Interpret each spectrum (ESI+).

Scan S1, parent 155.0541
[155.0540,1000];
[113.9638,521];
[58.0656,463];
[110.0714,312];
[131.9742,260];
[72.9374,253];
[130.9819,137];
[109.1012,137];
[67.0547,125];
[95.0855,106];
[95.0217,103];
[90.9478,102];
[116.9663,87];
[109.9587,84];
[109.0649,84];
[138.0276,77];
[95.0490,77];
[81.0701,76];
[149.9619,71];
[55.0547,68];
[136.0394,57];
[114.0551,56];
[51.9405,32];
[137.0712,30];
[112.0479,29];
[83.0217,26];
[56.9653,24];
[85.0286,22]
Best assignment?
Best ion formula, uncertain: C3H8N4NaO2+. This spectrum alone may not be enough to confirm it. Much of the strong signal is not assigned to this ion. It comes off at 0.3 min.

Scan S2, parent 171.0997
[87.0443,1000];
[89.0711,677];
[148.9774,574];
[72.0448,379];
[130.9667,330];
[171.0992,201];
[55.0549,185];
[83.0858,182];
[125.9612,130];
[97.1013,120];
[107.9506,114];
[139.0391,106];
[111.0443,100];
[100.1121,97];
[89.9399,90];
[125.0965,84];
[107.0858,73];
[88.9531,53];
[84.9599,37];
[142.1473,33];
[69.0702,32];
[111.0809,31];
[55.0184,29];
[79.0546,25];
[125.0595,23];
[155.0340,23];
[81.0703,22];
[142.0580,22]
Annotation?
Low-mass fragments fit 97.1013 C7H13+. It comes off at 1.5 min.

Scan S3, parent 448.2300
[119.0857,1000] <C9H11+>;
[135.0806,653] <C9H11O+>;
[151.0755,242] <C9H11O2+>;
[133.0648,177] <C9H9O+>;
[107.0860,163] <C8H11+>;
[69.0339,113] <C4H5O+>;
[123.1169,67] <C9H15+>;
[83.0491,54] <C5H7O+>;
[397.9445,49];
[147.0655,49] <C6H11O4+>;
[99.0437,47] <C5H7O2+>
Best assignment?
Best ion formula, uncertain: C24H34NO7+. It comes off at 3.0 min.

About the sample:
Mass spectrometer: Q Exactive
Run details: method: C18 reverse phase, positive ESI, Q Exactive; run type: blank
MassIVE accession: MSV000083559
